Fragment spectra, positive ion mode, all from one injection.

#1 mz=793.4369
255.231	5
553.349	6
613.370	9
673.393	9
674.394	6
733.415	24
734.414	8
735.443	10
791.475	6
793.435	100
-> Tentative composition C40H66NaO14+. RT 11.8 min.
Fragment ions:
793.435 C40H66NaO14+ (precursor)
613.370 C34H54NaO8+
553.349 C32H50NaO6+
255.231 C16H31O2+

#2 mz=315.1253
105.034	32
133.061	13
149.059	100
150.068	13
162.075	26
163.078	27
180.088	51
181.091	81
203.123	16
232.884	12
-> [M+H]+ of C18H18O5; best candidate, uncertain: Diethylene glycol dibenzoate, O=C(OCCOCCOC(=O)c1ccccc1)c1ccccc1. Much of the strong signal is not assigned to this ion. RT 7.8 min.

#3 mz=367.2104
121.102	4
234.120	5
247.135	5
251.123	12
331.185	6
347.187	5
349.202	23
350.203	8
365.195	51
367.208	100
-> Losses from the precursor: H2O to 349.202. Small ions: 121.102 C9H13+. No confident formula. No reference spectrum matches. RT 9.2 min.

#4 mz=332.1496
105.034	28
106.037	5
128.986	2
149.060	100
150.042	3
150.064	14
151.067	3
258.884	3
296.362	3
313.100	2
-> Tentative composition C18H22NO5+. Another ion of the same compound would help confirm this. RT 0.8 min.
Fragment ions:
149.060 C9H9O2+
105.034 C7H5O+

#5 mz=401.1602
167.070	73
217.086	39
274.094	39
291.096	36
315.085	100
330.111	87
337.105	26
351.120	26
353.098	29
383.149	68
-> Likely syringaresinol, COc1cc(C2OCC3C(c4cc(OC)c(O)c(OC)c4)OCC23)cc(OC)c1O or a close isomer (C22H26O8, [M+H-H2O]+). RT 9.4 min.
Structure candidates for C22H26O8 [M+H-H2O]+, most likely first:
syringaresinol, COc1cc(C2OCC3C(c4cc(OC)c(O)c(OC)c4)OCC23)cc(OC)c1O, p=26%
none of these, p=74%
Fragment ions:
383.149 C22H23O6+ (H2O lost)
353.098 C20H17O6+ (C2H8O lost)
351.120 C21H19O5+ (CH6O2 lost)
337.105 C20H17O5+ (C2H8O2 lost)
315.085 C17H15O6+ (C5H10O lost)
217.086 C13H13O3+
167.070 C9H11O3+

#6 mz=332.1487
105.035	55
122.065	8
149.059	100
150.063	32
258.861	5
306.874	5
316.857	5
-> [M+NH4]+ of C18H18O5; best candidate, uncertain: Diethylene glycol dibenzoate, O=C(OCCOCCOC(=O)c1ccccc1)c1ccccc1. Class: Benzene and substituted derivatives. RT 7.5 min.
Structure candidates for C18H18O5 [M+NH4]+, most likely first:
Diethylene glycol dibenzoate, O=C(OCCOCCOC(=O)c1ccccc1)c1ccccc1, p=55%
none of these, p=45%
Fragment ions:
149.059 C9H9O2+
105.035 C7H5O+

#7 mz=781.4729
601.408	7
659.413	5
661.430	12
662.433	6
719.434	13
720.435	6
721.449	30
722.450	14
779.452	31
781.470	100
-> Losses from the precursor: C2H4O2 to 721.449, C6H12O6 to 601.408. No confident formula. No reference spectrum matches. RT 11.6 min.

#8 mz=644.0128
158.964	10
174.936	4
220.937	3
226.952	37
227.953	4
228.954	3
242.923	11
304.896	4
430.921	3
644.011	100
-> Reads as inorganic or metal-containing ion. RT 0.9 min.

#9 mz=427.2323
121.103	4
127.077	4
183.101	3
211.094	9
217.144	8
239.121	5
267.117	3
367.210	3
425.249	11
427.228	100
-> Tentative composition C20H36NaO8+. Another ion of the same compound would help confirm this. RT 9.7 min.
Fragment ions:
427.228 C20H36NaO8+ (precursor)
217.144 C11H21O4+
211.094 C9H16NaO4+
183.101 C10H15O3+
127.077 C7H11O2+

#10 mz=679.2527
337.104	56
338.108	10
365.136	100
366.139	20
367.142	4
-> Tentative formulas, best first: C40H39O10+ (score 0.14, explains 100%). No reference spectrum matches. RT 11.2 min.

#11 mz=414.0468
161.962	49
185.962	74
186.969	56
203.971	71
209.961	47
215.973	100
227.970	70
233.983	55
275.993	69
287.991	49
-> Reads as inorganic or metal-containing ion. RT 1.2 min.

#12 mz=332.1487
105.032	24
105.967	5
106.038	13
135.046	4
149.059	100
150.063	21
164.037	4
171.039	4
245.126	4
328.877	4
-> [M+NH4]+ of C18H18O5; best candidate, uncertain: Diethylene glycol dibenzoate, O=C(OCCOCCOC(=O)c1ccccc1)c1ccccc1. RT 3.7 min.
Structure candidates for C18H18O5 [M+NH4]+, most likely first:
Diethylene glycol dibenzoate, O=C(OCCOCCOC(=O)c1ccccc1)c1ccccc1, p=54%
none of these, p=46%
Fragment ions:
149.059 C9H9O2+
105.032 C7H5O+

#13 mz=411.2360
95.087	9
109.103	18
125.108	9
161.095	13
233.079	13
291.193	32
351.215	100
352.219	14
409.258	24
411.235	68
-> Losses from the precursor: C2H4O2 to 351.215. Small ions: 109.103 C8H13+, 95.087 C7H11+. No confident formula. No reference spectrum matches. RT 10.4 min.

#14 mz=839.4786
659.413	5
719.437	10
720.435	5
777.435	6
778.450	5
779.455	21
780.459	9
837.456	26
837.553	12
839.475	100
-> Losses from the precursor: C2H4O2 to 779.455, C6H12O6 to 659.413. No confident formula. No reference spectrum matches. RT 11.4 min.

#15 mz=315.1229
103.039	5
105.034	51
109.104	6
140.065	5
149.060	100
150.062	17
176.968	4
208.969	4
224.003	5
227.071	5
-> Likely Diethylene glycol dibenzoate, O=C(OCCOCCOC(=O)c1ccccc1)c1ccccc1 or a close isomer (C18H18O5, [M+H]+). RT 1.4 min.
Structure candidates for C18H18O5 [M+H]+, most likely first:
Diethylene glycol dibenzoate, O=C(OCCOCCOC(=O)c1ccccc1)c1ccccc1, p=41%
none of these, p=59%
Fragment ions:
227.071 C14H11O3+ (C4H8O2 lost)
149.060 C9H9O2+
105.034 C7H5O+
103.039 C4H7O3+

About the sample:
Study organism: Colostethus panamansis
Instrument: maXis
Extract: ethyl acetate
Setting: ventral skin
Medium: R2A broth
Title: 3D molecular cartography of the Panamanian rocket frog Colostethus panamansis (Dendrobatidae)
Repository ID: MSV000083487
